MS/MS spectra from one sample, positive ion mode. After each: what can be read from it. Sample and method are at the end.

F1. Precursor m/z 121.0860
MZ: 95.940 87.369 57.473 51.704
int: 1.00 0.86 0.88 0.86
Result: Composition C5H13O3+; not identified further. A better scan would help confirm this. Some main peaks are unassigned, so the spectrum may be mixed. It comes off at 7.7 min. CE 35.

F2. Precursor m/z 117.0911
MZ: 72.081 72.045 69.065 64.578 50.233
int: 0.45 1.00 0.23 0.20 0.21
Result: Ion formula probably C6H13O2+. Some main peaks are unassigned, so the spectrum may be mixed. It comes off at 7.7 min. CE 35.

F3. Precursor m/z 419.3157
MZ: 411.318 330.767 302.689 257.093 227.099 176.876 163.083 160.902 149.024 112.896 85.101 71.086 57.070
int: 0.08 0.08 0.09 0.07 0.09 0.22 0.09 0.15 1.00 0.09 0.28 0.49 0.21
ion: - - - - - - - - [C8H5O3+] - [C6H13+] [C5H11+] [C4H9+]
Result: Ion C26H43O4+, likely [M+H]+ of C26H42O4; structure open. Likely class: Benzene and substituted derivatives. A better scan would help confirm this. Confidence 0.93. It comes off at 7.7 min. CE 35.
Ranked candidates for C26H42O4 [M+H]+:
0.30 Diisononyl phthalate, CC(C)CCCCCCOC(=O)c1ccccc1C(=O)OCCCCCCC(C)C
0.06 Bis(3,5,5-trimethylhexyl) phthalate, CC(CCOC(=O)c1ccccc1C(=O)OCCC(C)CC(C)(C)C)CC(C)(C)C
0.03 Dinonyl phthalate, CCCCCCCCCOC(=O)c1ccccc1C(=O)OCCCCCCCCC
0.03 Octyl decyl phthalate, CCCCCCCCCCOC(=O)c1ccccc1C(=O)OCCCCCCCC
0.58 something else

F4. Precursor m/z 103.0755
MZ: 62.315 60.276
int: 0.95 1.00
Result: Ion formula probably C5H11O2+. A better scan would help confirm this. Some main peaks are unassigned, so the spectrum may be mixed. It comes off at 7.7 min. CE 35.

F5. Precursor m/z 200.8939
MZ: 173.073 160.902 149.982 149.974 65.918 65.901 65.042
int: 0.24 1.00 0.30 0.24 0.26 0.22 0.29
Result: Ion formula probably C5Cl2NaOS+. A better scan would help confirm this. Some main peaks are unassigned, so the spectrum may be mixed. It comes off at 7.7 min. CE 35.

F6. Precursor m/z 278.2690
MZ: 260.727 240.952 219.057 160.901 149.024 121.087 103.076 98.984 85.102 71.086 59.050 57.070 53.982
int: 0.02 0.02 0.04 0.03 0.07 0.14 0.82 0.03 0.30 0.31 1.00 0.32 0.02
ion: - - - - - [C5H13O3+] [C5H11O2+] - [C6H13+] [C5H11+] [C3H7O+] [C4H9+] -
Result: [M+NH4]+ of C15H32O3; a weak lead is 1-[2-(2-methoxyethoxy)ethoxy]decane, CCCCCCCCCCOCCOCCOC or something close to it. Confidence 0.52. It comes off at 7.7 min. CE 35.
Ranked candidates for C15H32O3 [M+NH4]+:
0.52 1-[2-(2-methoxyethoxy)ethoxy]decane, CCCCCCCCCCOCCOCCOC
0.04 2-(1-decoxypropan-2-yloxy)ethanol, CCCCCCCCCCOCC(C)OCCO
0.44 something else

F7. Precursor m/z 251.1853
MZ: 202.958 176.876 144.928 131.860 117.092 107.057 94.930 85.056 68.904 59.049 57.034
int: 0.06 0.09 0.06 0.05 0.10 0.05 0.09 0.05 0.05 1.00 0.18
ion: - - - - [C6H13O2+] - - - - [C3H7O+] [C3H5O+]
Result: Tentatively Tetrapropylene glycol, CC(O)COC(C)COC(C)COC(C)CO (C12H26O5, [M+H]+). A better scan would help confirm this. Confidence 0.59. It comes off at 7.7 min. CE 35.
Ranked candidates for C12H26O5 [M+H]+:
0.59 Tetrapropylene glycol, CC(O)COC(C)COC(C)COC(C)CO
0.04 CC(O)COC(C)COCC(C)OCC(C)O
0.37 something else

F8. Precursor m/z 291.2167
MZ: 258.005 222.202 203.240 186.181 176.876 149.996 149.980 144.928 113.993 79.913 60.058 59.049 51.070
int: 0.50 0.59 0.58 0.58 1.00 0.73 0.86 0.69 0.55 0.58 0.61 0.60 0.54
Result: Ion formula probably C15H31O5+. A better scan would help confirm this. Some main peaks are unassigned, so the spectrum may be mixed. It comes off at 7.7 min. CE 35.

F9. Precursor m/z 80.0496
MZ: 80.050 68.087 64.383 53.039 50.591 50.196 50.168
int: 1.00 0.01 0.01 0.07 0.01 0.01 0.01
ion: [C5H6N+ precursor] - - [C4H5+ (loss of HCN)] - - -
Result: Composition C5H6N+; not identified further. A better scan would help confirm this. Confidence 0.97. It comes off at 7.7 min. CE 35.

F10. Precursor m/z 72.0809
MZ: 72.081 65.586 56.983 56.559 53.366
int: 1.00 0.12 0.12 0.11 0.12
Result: Composition C4H10N+; not identified further. A better scan would help confirm this. It comes off at 7.7 min. CE 35.

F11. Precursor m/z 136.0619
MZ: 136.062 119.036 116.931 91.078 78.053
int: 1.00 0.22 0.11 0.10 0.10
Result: Composition C5H6N5+; not identified further. It comes off at 7.7 min. CE 35.

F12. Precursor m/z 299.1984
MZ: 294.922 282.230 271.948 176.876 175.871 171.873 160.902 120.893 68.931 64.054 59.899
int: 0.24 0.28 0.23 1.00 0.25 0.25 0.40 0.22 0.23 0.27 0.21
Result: Composition C15H32KO3+; not identified further. This ion alone may not settle the call. Some main peaks are unassigned, so the spectrum may be mixed. It comes off at 7.7 min. CE 35.

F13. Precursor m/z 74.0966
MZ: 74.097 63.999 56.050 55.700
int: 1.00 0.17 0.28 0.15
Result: Composition C4H12N+; not identified further. A better scan would help confirm this. It comes off at 7.7 min. CE 35.

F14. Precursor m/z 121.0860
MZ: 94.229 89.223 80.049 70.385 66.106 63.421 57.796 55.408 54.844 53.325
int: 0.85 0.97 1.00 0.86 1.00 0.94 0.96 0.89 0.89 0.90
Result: Composition C5H13O3+; not identified further. A better scan would help confirm this. Some main peaks are unassigned, so the spectrum may be mixed. It comes off at 7.7 min. CE 35.

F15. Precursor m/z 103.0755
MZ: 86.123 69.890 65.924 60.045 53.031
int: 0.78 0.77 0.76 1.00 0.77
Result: Ion C5H11O2+, likely [M+H]+ of C5H10O2; structure open. Some main peaks are unassigned, so the spectrum may be mixed. It comes off at 7.8 min. CE 35.

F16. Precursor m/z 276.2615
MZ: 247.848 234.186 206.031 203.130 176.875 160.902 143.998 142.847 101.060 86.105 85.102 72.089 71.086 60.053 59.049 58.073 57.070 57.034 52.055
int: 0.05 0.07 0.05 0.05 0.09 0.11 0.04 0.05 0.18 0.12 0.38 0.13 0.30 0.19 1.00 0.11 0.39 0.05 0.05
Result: Ion C16H35O3+, likely [M+H]+ of C16H34O3; structure open. What was isolated is the M+1 isotope of that ion. Confidence 0.92. It comes off at 7.8 min. CE 35.

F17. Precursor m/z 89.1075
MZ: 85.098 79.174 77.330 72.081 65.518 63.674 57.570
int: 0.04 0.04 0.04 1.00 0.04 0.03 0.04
ion: - - - [C4H10N+ (loss of NH3)] - - -
Result: [M+H]+ of C4H12N2, probably Putrescine, NCCCCN. Likely class: Organonitrogen compounds. A better scan would help confirm this. Confidence 0.89. It comes off at 7.8 min. CE 35.
Ranked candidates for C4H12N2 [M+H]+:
0.89 Putrescine, NCCCCN
0.11 something else

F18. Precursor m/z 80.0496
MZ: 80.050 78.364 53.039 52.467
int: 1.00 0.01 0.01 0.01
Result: Composition C5H6N+; not identified further. A better scan would help confirm this. It comes off at 7.8 min. CE 35.

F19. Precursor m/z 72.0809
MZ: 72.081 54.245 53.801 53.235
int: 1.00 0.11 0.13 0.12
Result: Composition C4H10N+; not identified further. A better scan would help confirm this. It comes off at 7.8 min. CE 35.

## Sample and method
Species: Vibrio cholerae
MS platform: Thermo Fusion Orbitrap
Run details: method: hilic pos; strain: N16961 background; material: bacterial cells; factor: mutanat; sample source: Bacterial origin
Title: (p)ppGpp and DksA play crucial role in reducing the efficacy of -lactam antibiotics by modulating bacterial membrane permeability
